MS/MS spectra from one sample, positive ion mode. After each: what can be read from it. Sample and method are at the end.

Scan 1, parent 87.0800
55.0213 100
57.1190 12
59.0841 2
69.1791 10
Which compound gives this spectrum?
Tentative composition C5H11O+. This scan alone may not settle the call. Some main peaks are unassigned, so the spectrum may be mixed. Eluted at 12.4 min.

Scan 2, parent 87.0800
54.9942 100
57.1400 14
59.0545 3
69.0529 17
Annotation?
Tentative composition C5H11O+. This scan alone may not settle the call. Some main peaks are unassigned, so the spectrum may be mixed. Eluted at 11.8 min.

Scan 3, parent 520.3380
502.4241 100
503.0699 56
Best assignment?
Tentative composition C26H51NO7P+. This scan alone may not settle the call. Some main peaks are unassigned, so the spectrum may be mixed. Eluted at 12.2 min.

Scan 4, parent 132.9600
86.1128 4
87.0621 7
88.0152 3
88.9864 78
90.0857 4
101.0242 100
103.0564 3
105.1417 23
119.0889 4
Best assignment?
Likely inorganic or metal-containing ion. This scan alone may not settle the call. Eluted at 11.7 min.

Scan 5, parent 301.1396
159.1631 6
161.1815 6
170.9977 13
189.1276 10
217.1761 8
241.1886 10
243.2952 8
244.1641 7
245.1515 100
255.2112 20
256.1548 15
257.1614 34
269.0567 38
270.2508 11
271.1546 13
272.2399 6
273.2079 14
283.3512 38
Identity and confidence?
Tentative composition C16H22NaO4+. This ion alone may not settle the call. Some main peaks are unassigned, so the spectrum may be mixed. Eluted at 12.1 min.

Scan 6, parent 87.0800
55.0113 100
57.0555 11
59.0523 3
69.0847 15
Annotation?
Tentative composition C5H11O+. This scan alone may not settle the call. Some main peaks are unassigned, so the spectrum may be mixed. Eluted at 11.9 min.

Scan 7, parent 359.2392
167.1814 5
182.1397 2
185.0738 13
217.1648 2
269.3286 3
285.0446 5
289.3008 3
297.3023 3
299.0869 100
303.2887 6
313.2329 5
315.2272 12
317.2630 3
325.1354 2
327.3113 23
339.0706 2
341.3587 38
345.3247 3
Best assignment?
Likely siloxane background ion. This scan alone may not settle the call. Eluted at 11.8 min.

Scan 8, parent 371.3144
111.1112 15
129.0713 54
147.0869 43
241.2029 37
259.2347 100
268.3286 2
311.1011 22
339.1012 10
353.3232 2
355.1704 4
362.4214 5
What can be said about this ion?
Tentative composition C22H43O4+. This scan alone may not settle the call. Some main peaks are unassigned, so the spectrum may be mixed. Eluted at 11.8 min.

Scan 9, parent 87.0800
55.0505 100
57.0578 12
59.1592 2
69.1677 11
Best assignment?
Tentative composition C5H11O+. This scan alone may not settle the call. Some main peaks are unassigned, so the spectrum may be mixed. Eluted at 12.4 min.

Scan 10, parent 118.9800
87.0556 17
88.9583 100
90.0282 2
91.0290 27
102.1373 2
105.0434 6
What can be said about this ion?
Likely inorganic or metal-containing ion. This scan alone may not settle the call. Eluted at 11.7 min.

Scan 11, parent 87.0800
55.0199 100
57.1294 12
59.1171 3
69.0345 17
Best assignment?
Tentative composition C5H11O+. This scan alone may not settle the call. Some main peaks are unassigned, so the spectrum may be mixed. Eluted at 12.0 min.

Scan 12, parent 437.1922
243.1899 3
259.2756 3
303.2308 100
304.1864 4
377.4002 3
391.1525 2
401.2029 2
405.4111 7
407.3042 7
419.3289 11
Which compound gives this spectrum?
Tentative composition C24H30NaO6+. This ion alone may not settle the call. Some main peaks are unassigned, so the spectrum may be mixed. Eluted at 11.5 min.

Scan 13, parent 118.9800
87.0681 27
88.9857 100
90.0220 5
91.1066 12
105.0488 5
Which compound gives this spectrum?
Likely inorganic or metal-containing ion. This scan alone may not settle the call. Eluted at 12.7 min.

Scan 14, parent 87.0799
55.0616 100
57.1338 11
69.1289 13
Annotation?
Tentative composition C5H11O+. This scan alone may not settle the call. Some main peaks are unassigned, so the spectrum may be mixed. Eluted at 12.1 min.

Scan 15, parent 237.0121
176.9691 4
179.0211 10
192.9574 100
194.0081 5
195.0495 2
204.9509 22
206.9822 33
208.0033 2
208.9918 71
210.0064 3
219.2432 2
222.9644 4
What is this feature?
Likely inorganic or metal-containing ion. This scan alone may not settle the call. Eluted at 12.6 min.

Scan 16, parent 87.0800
55.0546 100 C4H7+ (CH4O lost)
57.0371 10
69.1761 14
What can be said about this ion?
Ion C5H11O+, likely [M+H]+ of C5H10O; structure open. This scan alone may not settle the call. Eluted at 12.0 min.
Candidates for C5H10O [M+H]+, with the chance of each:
  Pentanal, CCCCC=O: 0.06
  2-Pentanone, CCCC(C)=O: 0.05
  Isovaleraldehyde, CC(C)CC=O: 0.04
  not listed: 0.85

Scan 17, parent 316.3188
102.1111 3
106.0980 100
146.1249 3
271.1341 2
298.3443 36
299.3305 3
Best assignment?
Tentative composition C19H42NO2+. This scan alone may not settle the call. Some main peaks are unassigned, so the spectrum may be mixed. Eluted at 11.2 min.

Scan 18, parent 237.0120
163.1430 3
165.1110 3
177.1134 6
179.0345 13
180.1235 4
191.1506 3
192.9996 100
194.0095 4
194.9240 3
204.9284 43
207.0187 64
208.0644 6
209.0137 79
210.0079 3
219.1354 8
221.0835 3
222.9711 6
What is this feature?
Likely inorganic or metal-containing ion. This scan alone may not settle the call. Eluted at 12.1 min.

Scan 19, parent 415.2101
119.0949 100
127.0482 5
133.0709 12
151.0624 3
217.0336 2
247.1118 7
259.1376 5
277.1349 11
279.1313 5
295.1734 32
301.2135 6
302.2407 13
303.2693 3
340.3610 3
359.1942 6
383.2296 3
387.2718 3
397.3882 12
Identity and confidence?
Tentative composition C24H31O6+. This scan alone may not settle the call. Some main peaks are unassigned, so the spectrum may be mixed. Eluted at 11.6 min.

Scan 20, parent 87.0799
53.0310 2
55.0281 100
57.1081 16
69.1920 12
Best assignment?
Tentative composition C5H11O+. This scan alone may not settle the call. Some main peaks are unassigned, so the spectrum may be mixed. Eluted at 12.2 min.

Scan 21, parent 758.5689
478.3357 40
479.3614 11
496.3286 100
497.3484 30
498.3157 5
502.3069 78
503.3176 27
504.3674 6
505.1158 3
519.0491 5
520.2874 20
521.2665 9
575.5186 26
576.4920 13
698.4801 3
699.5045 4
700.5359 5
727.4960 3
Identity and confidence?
Tentative composition C42H81NO8P+. This scan alone may not settle the call. Eluted at 11.8 min.

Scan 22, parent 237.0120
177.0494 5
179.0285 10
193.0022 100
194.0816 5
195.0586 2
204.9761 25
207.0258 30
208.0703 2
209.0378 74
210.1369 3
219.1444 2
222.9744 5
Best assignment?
Likely inorganic or metal-containing ion. This scan alone may not settle the call. Eluted at 13.0 min.

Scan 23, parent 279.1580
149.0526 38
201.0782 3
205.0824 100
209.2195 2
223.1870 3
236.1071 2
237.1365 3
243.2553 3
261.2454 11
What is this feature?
Tentative composition C16H23O4+. This scan alone may not settle the call. Some main peaks are unassigned, so the spectrum may be mixed. Eluted at 11.9 min.

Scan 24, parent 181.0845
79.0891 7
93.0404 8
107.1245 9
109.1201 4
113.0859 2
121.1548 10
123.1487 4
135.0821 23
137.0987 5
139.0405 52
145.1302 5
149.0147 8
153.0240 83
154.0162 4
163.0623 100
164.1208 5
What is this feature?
Tentative composition C10H13O3+. This scan alone may not settle the call. Some main peaks are unassigned, so the spectrum may be mixed. Eluted at 11.2 min.

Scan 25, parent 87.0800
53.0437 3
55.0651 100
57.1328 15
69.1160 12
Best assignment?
Ion formula C5H11O+; adduct and structure open. This scan alone may not settle the call. Some main peaks are unassigned, so the spectrum may be mixed. Eluted at 12.2 min.

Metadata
Acquired on: LTQ Orbitrap Velos (Thermo Scientific)
Run type: pooled QC
Dataset: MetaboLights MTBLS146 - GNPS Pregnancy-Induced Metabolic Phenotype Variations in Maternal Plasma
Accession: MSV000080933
